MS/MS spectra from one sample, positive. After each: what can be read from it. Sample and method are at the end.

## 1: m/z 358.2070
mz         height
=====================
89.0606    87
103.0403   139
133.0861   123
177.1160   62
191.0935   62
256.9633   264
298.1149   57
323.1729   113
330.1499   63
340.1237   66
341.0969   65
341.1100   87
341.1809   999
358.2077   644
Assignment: Assigned ions: 341.1809 C15H25N4O5+, 323.1729 C15H23N4O4+, 133.0861 C6H13O3+, 89.0606 C4H9O2+. Tentative composition C15H28N5O5+. Estimated probability 0.57. Observed at 20 s.

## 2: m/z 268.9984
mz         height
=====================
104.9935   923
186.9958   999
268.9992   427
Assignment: Likely salt cluster ion: C6H9O6Na4+. Estimated probability 0.97. Observed at 22 s.

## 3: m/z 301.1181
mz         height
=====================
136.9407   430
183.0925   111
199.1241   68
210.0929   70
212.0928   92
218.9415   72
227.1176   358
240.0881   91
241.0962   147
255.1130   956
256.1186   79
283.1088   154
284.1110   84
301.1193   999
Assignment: Tentative composition C16H17N2O4+. Possibly formed in the source. Estimated probability 0.53. Observed at 22 s.

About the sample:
Source: Homo sapiens
Study design: Plasma from obese breast cancer survivors in a clinical weight loss study (low carbohydrate or low fat diet) was profiled by LC-MS, alongside rat plasma and mammary fat pad tissue from a parallel weight loss model.
Material: plasma
Method: QTOF positive mode
Dataset: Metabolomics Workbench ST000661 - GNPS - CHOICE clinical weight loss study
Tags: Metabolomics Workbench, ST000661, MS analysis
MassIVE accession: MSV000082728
